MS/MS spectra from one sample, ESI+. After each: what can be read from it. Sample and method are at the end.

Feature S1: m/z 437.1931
strong (>30%): 437.1939 [C24H30NaO6+ precursor]
medium (5-30%): 69.0702 [C5H9+] 95.0853 [C7H11+] 139.1119 [C9H15O+]
weak (<5%): 62.0212 81.0700 [C6H9+] 90.0765 94.0990 107.0852 [C8H11+] 119.0858 [C9H11+] 121.1010 [C9H13+] 127.1359 146.9112 148.8685 264.0694 319.3391
Interpretation: Tentative composition C24H30NaO6+. tR 6.1 min.

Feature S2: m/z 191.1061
strong (>30%): 146.0598 191.1065 [C12H15O2+ precursor]
medium (5-30%): 93.0698 [C7H9+ (loss of C5H6O2)] 95.0853 [C7H11+ (loss of C5H4O2)] 107.0855 [C8H11+ (loss of C4H4O2)] 109.1011 [C8H13+ (loss of C4H2O2)] 121.1013 [C9H13+ (loss of C3H2O2)] 135.0806 [C9H11O+ (loss of C3H4O)] 135.1167 [C10H15+ (loss of C2O2)] 163.1116 [C11H15O+ (loss of CO)] 173.0962 [C12H13O+ (loss of H2O)] 176.0835 [C11H12O2+•]
weak (<5%): 67.9495 100.9054 145.1005 [C11H13+ (loss of CH2O2)] 167.9510
Interpretation: C12H15O2+; most likely C12H14O2 as [M+H]+. No structure assigned. tR 5.9 min.

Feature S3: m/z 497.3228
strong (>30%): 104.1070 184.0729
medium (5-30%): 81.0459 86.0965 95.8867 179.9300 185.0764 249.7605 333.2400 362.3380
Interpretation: By mass alone: 104.1070 C5H14NO+, 86.0965 C5H12N+. Often a marker: 104.1070 (choline); isomers are possible. tR 6.2 min.

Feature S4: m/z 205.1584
strong (>30%): 113.9636 131.9741 149.0232 187.1477 [C14H19+ (loss of H2O)] 205.1585 [C14H21O+ precursor]
medium (5-30%): 81.0699 [C6H9+ (loss of C8H12O)] 93.0695 [C7H9+ (loss of C7H12O)] 95.0854 [C7H11+ (loss of C7H10O)] 107.0853 [C8H11+ (loss of C6H10O)] 109.1011 [C8H13+ (loss of C6H8O)] 119.0853 [C9H11+ (loss of C5H10O)] 121.1008 [C9H13+ (loss of C5H8O)] 131.0852 [C10H11+ (loss of C4H10O)] 135.1167 [C10H15+ (loss of C4H6O)] 145.1012 [C11H13+ (loss of C3H8O)] 147.1167 [C11H15+ (loss of C3H6O)] 149.1327 [C11H17+ (loss of C3H4O)] 161.1328 [C12H17+ (loss of C2H4O)]
Interpretation: The ion is C14H21O+. tR 6.8 min.
Candidates for C14H20O [M+H]+, with the chance of each: 2-Benzylidene-1-heptanol, CCCCCC(=Cc1ccccc1)CO: 12%; none of these: 88%

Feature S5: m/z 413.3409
strong (>30%): 151.0753 [C9H11O2+] 191.1065 [C12H15O2+]
medium (5-30%): 69.0702 [C5H9+] 81.0701 [C6H9+] 95.0855 [C7H11+] 109.1014 [C8H13+] 123.1167 [C9H15+] 177.0911 [C11H13O2+] 205.1233 413.3387 [C28H45O2+ precursor]
weak (<5%): 83.0857 [C6H11+] 137.1324 152.0787 163.0747 165.0920 175.0754
Interpretation: [M+H]+ of C28H44O2; a weak lead is CC(C)=CCCC(C)CCCC(C)=CCCC1(C)CCc2cc(O)c(C)c(C)c2O1 or something close to it. Likely class: Prenol lipids. tR 6.8 min.
Candidates for C28H44O2 [M+H]+, with the chance of each: CC(C)=CCCC(C)CCCC(C)=CCCC1(C)CCc2cc(O)c(C)c(C)c2O1: 20%; CC(=CCCC1(C)CCc2c(C)c(O)cc(C)c2O1)CCC=C(C)CCCC(C)C: 20%; C=CC(C(C)CCC=C(C)CCCC(C)C)C1(C)CCc2c(C)c(O)cc(C)c2O1: 3%; none of these: 57%

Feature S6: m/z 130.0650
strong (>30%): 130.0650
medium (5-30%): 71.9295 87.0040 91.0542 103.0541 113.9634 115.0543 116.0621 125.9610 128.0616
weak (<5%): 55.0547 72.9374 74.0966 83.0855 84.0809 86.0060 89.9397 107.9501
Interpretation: Precursor loses HCN to 103.0541. By mass alone: 115.0543 C9H7+, 103.0541 C8H7+, 55.0547 C4H7+. tR 5.7 min.

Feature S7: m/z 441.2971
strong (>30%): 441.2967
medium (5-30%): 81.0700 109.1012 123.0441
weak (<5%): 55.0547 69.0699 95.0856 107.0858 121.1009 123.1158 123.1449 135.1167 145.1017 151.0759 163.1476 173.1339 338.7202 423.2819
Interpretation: By mass alone: 163.1476 C12H19+, 151.0759 C9H11O2+, 145.1017 C11H13+, 135.1167 C10H15+, 123.0441 C7H7O2+, 121.1009 C9H13+, 109.1012 C8H13+, 107.0858 C8H11+, 95.0856 C7H11+, 81.0700 C6H9+, 69.0699 C5H9+, 55.0547 C4H7+. Formula candidates: C26H42NaO4+, score 0.09. tR 6.4 min.

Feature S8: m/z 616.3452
strong (>30%): 188.0914 [C8H14NO4+] 313.2729 [C19H37O3+]
medium (5-30%): 57.0703 [C4H9+] 122.0599 [C7H8NO+] 140.0706 [C7H10NO2+] 152.0707 [C8H10NO2+] 170.0807 [C8H12NO3+] 220.0369 [C7H11NO5P+] 314.2775 514.2932 [C26H45NO7P+ (loss of CH10O5)] 532.3055
weak (<5%): 71.0857 [C5H11+] 91.0540 [C7H7+] 96.0455 108.9250 138.8156 206.1024 [C8H16NO5+] 409.1945
Interpretation: C27H55NO12P+; most likely C27H54NO12P as [M+H]+. No structure assigned. Likely class: Glycerophospholipids. tR 6.0 min.
Candidates for C27H54NO12P [M+H]+, with the chance of each: CCCCCCCCCCCCCCCC(=O)OCC(O)COP(=O)(O)OCCNCC1(O)OCC(O)C(O)C1O: 41%; CCCCCCCCCCCCCCCC(=O)OC(CO)COP(=O)(O)OCCNCC1(O)OCC(O)C(O)C1O: 13%; none of these: 46%

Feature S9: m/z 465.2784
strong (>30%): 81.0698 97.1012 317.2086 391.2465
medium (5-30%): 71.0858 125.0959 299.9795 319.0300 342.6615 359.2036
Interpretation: By mass alone: 125.0959 C8H13O+, 97.1012 C7H13+, 81.0698 C6H9+, 71.0858 C5H11+. tR 6.3 min.

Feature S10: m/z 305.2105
strong (>30%): 123.0439 [C7H7O2+ (loss of C12H22O)]
medium (5-30%): 95.0856 [C7H11+] 180.1018 305.2107 [C19H29O3+ precursor]
weak (<5%): 81.0700 163.0760 181.1055
Interpretation: Tentative composition C19H29O3+. tR 5.7 min.

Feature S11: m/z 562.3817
strong (>30%): 387.3349 [C23H44N2NaO+ (loss of C6H9NO5)] 562.3819 [C29H53N3NaO6+ precursor]
medium (5-30%): 105.0334 [C7H5O+] 149.0595 [C9H9O2+] 163.0750 [C10H11O2+] 170.0419 [C5H9NNaO4+] 388.3248 433.3382
weak (<5%): 142.1186 287.7738 313.0465 373.4112 382.6834 544.3719 [C29H51N3NaO5+ (loss of H2O)]
Interpretation: C29H53N3NaO6+; most likely C29H53N3O6 as [M+Na]+. No structure assigned. Likely class: Carboxylic acids and derivatives. This ion alone may not settle the call. tR 6.8 min.

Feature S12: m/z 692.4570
strong (>30%): 87.0440 [C4H7O2+] 103.0389 [C4H7O3+]
medium (5-30%): 57.0703 [C4H9+] 71.0858 [C5H11+] 85.1012 [C6H13+] 89.0598 [C4H9O2+] 131.0697 [C6H11O3+] 133.0858 [C6H13O3+] 147.0650 [C6H11O4+] 247.2059 [C17H27O+] 291.2311 [C19H31O2+]
weak (<5%): 121.0647 [C8H9O+] 147.0806 [C10H11O+] 165.0908 175.0970 [C8H15O4+]
Interpretation: [M+NH4]+ of C35H62O12; a weak lead is CCCCCCCCCc1ccc(OCCOCCOCCOCCOCCOCCOCCOCCOCCOCC(=O)O)cc1 or something close to it. tR 6.9 min.
Candidates for C35H62O12 [M+NH4]+, with the chance of each: CCCCCCCCCc1ccc(OCCOCCOCCOCCOCCOCCOCCOCCOCCOCC(=O)O)cc1: 42%; CCC(C)CCC(CC)c1ccc(OCCOCCOCCOCCOCCOCCOCCOCCOCCOCC(=O)O)cc1: 6%; none of these: 52%

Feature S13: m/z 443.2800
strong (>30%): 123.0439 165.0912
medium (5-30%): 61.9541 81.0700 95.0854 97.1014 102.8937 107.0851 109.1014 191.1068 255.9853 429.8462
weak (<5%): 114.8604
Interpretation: By mass alone: 165.0912 C10H13O2+, 123.0439 C7H7O2+, 109.1014 C8H13+, 107.0851 C8H11+, 97.1014 C7H13+, 95.0854 C7H11+, 81.0700 C6H9+. Formula candidates: C27H39O5+, score 0.29. tR 6.7 min.

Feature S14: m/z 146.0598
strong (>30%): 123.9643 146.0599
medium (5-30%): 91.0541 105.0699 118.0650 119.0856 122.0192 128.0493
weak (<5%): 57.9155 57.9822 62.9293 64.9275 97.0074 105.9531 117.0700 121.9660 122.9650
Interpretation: The ion is C9H8NO+. tR 5.9 min.

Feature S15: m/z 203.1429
strong (>30%): 203.1432 [C14H19O+ precursor]
medium (5-30%): 91.0540 [C7H7+ (loss of C7H12O)] 95.0854 [C7H11+ (loss of C7H8O)] 111.9684 119.0855 [C9H11+ (loss of C5H8O)] 129.9789 133.1011 [C10H13+ (loss of C4H6O)] 147.0805 [C10H11O+ (loss of C4H8)] 147.1166 [C11H15+ (loss of C3H4O)] 161.1328 [C12H17+ (loss of C2H2O)] 162.0550 175.1120 [C12H15O+ (loss of C2H4)] 188.1196 [C13H16O+•]
weak (<5%): 134.8757 174.1053
Interpretation: Tentative composition C14H19O+. Possibly formed in the source. tR 6.3 min.

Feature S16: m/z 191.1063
strong (>30%): 191.1065 [C12H15O2+ precursor]
medium (5-30%): 95.0853 [C7H11+ (loss of C5H4O2)] 107.0853 [C8H11+ (loss of C4H4O2)] 109.1009 [C8H13+ (loss of C4H2O2)] 121.1010 [C9H13+ (loss of C3H2O2)] 135.0802 [C9H11O+ (loss of C3H4O)] 135.1171 [C10H15+ (loss of C2O2)] 149.0233 163.1113 [C11H15O+ (loss of CO)] 173.0959 [C12H13O+ (loss of H2O)] 176.0835 [C11H12O2+•]
weak (<5%): 93.0698 [C7H9+ (loss of C5H6O2)] 105.0696 [C8H9+ (loss of C4H6O2)] 111.0444 [C6H7O2+ (loss of C6H8)] 131.0854 [C10H11+ (loss of C2H4O2)] 145.1016 [C11H13+ (loss of CH2O2)] 150.0262 167.0559
Interpretation: C12H15O2+; most likely C12H14O2 as [M+H]+. No structure assigned. tR 6.8 min.

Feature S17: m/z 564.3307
strong (>30%): 162.0549 [C9H8NO2+] 190.0497 [C10H8NO3+] 208.0604 [C10H10NO4+]
medium (5-30%): 216.1077 507.2674
Interpretation: Tentative composition C34H46NO6+. tR 6.3 min.
Candidates for C34H45NO6 [M+H]+, with the chance of each: CCCCCCC(C)(C)c1cc(O)c2c(c1)OC(C)(C)C1CC=C(C(=O)c3cc(CC(N)C(=O)O)ccc3O)CC21: 13%; none of these: 87%

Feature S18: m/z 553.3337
strong (>30%): 553.3332 [C28H50NaO9+ precursor]
medium (5-30%): 57.0703 [C4H9+] 97.1013 [C7H13+] 107.0852 [C8H11+] 125.0958 [C8H13O+] 127.1118 [C8H15O+] 151.0749 [C9H11O2+] 211.0938 [C9H16NaO4+] 343.2478 [C19H35O5+] 365.2292 [C19H34NaO5+ (loss of C9H16O4)] 393.2252 [C20H34NaO6+ (loss of C8H16O3)] 409.2188 [C20H34NaO7+ (loss of C8H16O2)]
weak (<5%): 231.9767 253.9503 275.9060 286.6926 291.1970 385.6684
Interpretation: Tentative composition C28H50NaO9+. tR 6.8 min.

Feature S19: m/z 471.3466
strong (>30%): 471.3469 [C30H47O4+ precursor]
medium (5-30%): 75.0443 [C3H7O2+] 95.0855 [C7H11+] 98.9841 107.0855 [C8H11+] 109.1011 [C8H13+] 121.1014 [C9H13+] 135.1164 [C10H15+] 149.0960 [C10H13O+] 155.0105 173.0210 175.1482 [C13H19+] 189.1636 [C14H21+] 217.1587 [C15H21O+] 235.1695 [C15H23O2+] 317.2110 [C20H29O3+ (loss of C10H18O)]
weak (<5%): 71.0858 [C5H11+] 133.1012 [C10H13+]
Interpretation: The ion is C30H47O4+. tR 6.6 min.

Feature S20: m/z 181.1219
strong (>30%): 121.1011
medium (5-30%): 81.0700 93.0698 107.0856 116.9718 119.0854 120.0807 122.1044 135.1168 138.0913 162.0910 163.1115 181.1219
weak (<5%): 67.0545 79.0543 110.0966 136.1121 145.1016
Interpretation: Precursor loses H2O to 163.1115, C2H4O2 to 121.1011. Formula candidates: C11H17O2+, score 0.90. Under C11H17O2+: fragments: 163.1115 C11H15O+, 145.1016 C11H13+, 135.1168 C10H15+, 121.1011 C9H13+, 119.0854 C9H11+, 107.0856 C8H11+, 93.0698 C7H9+, 81.0700 C6H9+, 79.0543 C6H7+. tR 6.7 min.

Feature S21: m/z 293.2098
strong (>30%): 293.2106 [C18H29O3+ precursor]
medium (5-30%): 108.0806 151.1117 [C10H15O+ (loss of C8H14O2)] 168.1019
weak (<5%): 55.0547 [C4H7+] 69.0701 [C5H9+] 71.0856 [C5H11+] 81.0700 [C6H9+] 83.0855 [C6H11+] 93.0695 [C7H9+] 95.0492 [C6H7O+ (loss of C12H22O2)] 95.0852 [C7H11+ (loss of C11H18O3)] 121.1009 [C9H13+ (loss of C9H16O3)] 126.9328 135.1171 [C10H15+ (loss of C8H14O3)] 149.0962 [C10H13O+ (loss of C8H16O2)] 204.1509 [C14H20O+•] 247.1216
Interpretation: The ion is C18H29O3+. tR 5.9 min.

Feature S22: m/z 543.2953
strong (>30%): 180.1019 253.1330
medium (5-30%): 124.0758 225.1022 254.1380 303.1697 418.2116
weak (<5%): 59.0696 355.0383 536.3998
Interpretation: By mass alone: 124.0758 C7H10NO+. Formula candidates: C32H39N4O4+, score 0.17. tR 6.7 min.

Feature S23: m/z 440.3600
strong (>30%): 89.0597 [C4H9O2+] 133.0860 [C6H13O3+]
medium (5-30%): 57.0704 [C4H9+] 68.9165 71.0859 [C5H11+] 81.0699 [C6H9+] 85.1012 [C6H13+] 95.0856 [C7H11+] 97.1010 [C7H13+] 158.1598 165.0910 [C10H13O2+] 177.1117 [C8H17O4+] 253.1967 259.7715 266.7425 402.0913
weak (<5%): 51.0771 54.9404
Interpretation: [M+NH4]+ of C22H46O7; a weak lead is CCCCCCCCCCOCCOCCOCCOCCOCCOCCO or something close to it. Likely class: Organooxygen compounds. tR 6.3 min.
Candidates for C22H46O7 [M+NH4]+, with the chance of each: CCCCCCCCCCOCCOCCOCCOCCOCCOCCO: 43%; CC(C)CCCCCCCOCCOCCOCCOCCOCCOCCO: 4%; none of these: 53%

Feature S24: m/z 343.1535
strong (>30%): 105.0335 [C7H5O+] 163.0753 [C10H11O2+ (loss of C10H12O3)]
medium (5-30%): 95.0858 [C7H11+]
Interpretation: Tentatively Di(propylene glycol) dibenzoate, CC(COCC(C)OC(=O)c1ccccc1)OC(=O)c1ccccc1 (C20H22O5, [M+H]+). Likely class: Benzene and substituted derivatives. tR 6.5 min.
Candidates for C20H22O5 [M+H]+, with the chance of each: Di(propylene glycol) dibenzoate, CC(COCC(C)OC(=O)c1ccccc1)OC(=O)c1ccccc1: 52%; 2-(2-benzoyloxypropoxy)propyl benzoate, CC(COC(=O)c1ccccc1)OCC(C)OC(=O)c1ccccc1: 22%; 3-(3-benzoyloxypropoxy)propyl benzoate, O=C(OCCCOCCCOC(=O)c1ccccc1)c1ccccc1: 12%; 2-(1-benzoyloxypropan-2-yloxy)propyl benzoate, CC(COC(=O)c1ccccc1)OC(C)COC(=O)c1ccccc1: 6%; none of these: 8%

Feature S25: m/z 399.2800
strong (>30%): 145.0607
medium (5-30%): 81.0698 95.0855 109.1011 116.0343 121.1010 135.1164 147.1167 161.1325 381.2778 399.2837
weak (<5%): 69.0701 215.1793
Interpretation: By mass alone: 161.1325 C12H17+, 147.1167 C11H15+, 145.0607 C5H9N2O3+, 135.1164 C10H15+, 121.1010 C9H13+, 116.0343 C4H6NO3+, 109.1011 C8H13+, 95.0855 C7H11+, 81.0698 C6H9+. tR 6.0 min.

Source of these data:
Organism: Homo sapiens
Mass spectrometer: Q Exactive
Preparation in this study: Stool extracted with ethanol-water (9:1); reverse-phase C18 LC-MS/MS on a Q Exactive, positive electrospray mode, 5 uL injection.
Sample metadata: treatment: sleep restriction/sleep loss; extract: ethanol-water (9:1); material: stool; time: visit 1; method: C18 reverse phase, positive mode, Q Exactive
Project: ONR Primary - Stool
